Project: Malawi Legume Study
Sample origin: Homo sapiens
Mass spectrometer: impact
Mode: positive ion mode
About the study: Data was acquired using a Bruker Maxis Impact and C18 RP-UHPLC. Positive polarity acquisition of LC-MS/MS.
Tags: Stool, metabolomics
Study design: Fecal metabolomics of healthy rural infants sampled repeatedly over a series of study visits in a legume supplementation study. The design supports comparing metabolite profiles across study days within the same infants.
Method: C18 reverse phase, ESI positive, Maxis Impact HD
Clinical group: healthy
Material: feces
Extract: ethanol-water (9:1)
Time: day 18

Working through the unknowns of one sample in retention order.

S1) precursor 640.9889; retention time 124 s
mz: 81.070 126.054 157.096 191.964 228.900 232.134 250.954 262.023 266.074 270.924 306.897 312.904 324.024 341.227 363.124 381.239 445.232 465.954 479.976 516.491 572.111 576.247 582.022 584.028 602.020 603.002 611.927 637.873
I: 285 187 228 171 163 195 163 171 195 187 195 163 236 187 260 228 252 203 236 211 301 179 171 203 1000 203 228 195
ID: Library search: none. No confident formula. By mass alone: 126.054 C6H8NO2+, 81.070 C6H9+.

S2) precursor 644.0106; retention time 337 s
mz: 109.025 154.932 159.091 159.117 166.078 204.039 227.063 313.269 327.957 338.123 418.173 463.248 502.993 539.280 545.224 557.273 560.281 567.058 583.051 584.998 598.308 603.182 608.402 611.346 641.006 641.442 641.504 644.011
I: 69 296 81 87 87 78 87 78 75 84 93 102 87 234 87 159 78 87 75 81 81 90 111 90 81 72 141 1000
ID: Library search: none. No confident formula. By mass alone: 159.117 C12H15+, 159.091 C10H11N2+. Possible markers: 159.091 (tryptophan immonium).

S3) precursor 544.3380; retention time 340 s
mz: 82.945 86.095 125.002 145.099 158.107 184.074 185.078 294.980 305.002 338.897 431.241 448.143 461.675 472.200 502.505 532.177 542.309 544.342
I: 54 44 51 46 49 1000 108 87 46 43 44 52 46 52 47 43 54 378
annotation: - [C5H12N+] - - - - - - - - - - - - - - - [precursor]
ID: Ion formula probably C26H52NNaO7P+.

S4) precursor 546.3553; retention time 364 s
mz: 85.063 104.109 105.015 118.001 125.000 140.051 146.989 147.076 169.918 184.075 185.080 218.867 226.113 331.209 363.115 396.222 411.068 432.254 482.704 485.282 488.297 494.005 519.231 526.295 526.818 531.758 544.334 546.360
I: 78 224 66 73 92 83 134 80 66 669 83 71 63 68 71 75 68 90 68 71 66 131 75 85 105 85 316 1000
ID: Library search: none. No confident formula. By mass alone: 147.076 C5H11N2O3+.

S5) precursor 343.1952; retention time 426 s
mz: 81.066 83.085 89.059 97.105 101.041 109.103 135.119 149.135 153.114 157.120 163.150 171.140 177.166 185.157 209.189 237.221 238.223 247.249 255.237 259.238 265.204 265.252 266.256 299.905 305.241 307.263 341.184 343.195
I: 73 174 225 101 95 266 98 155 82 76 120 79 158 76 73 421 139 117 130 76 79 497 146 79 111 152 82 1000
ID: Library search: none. No confident formula. By mass alone: 89.059 C4H9O2+, 83.085 C6H11+. Possible markers: 89.059 (polyethylene glycol unit).

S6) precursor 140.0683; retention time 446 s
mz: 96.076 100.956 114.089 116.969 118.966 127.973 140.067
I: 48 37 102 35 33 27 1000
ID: Ion formula probably C5H11NNaO2+. A better scan would help confirm this.

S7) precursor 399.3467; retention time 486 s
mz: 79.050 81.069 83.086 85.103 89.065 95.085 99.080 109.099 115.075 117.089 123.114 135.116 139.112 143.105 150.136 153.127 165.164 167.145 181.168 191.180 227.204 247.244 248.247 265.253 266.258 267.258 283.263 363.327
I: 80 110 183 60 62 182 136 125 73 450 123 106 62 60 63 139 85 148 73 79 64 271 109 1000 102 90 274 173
annotation: - [C6H9+] [C6H11+] - - [C7H11+] [C6H11O+] - [C6H11O2+] - - [C10H15+] [C9H15O+] - - [C10H17O+] [C12H21+] - - [C14H23+] - - - [C18H33O+] - - [C18H35O2+] -
ID: Ion formula probably C24H47O4+. A better scan would help confirm this.

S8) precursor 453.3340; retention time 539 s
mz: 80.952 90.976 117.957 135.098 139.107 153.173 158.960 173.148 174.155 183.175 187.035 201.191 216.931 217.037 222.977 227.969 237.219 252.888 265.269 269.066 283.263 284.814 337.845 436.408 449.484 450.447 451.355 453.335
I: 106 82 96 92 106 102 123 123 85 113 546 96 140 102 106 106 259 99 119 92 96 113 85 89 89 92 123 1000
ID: Ion formula probably C28H46NaO3+. A better scan would help confirm this.

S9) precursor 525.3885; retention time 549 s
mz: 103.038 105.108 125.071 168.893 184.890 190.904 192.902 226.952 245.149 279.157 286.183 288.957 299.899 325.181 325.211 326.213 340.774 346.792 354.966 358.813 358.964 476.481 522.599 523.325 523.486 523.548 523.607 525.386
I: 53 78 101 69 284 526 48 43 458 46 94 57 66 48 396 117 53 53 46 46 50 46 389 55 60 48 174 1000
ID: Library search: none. No confident formula. By mass alone: 125.071 C6H9N2O+, 103.038 C4H7O3+.

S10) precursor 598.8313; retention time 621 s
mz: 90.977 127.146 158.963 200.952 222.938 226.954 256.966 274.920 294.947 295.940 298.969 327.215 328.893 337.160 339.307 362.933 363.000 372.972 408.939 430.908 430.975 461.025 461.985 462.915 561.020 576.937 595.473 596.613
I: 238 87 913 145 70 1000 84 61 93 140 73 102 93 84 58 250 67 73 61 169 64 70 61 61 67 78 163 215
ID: Reads as inorganic or metal-containing ion.
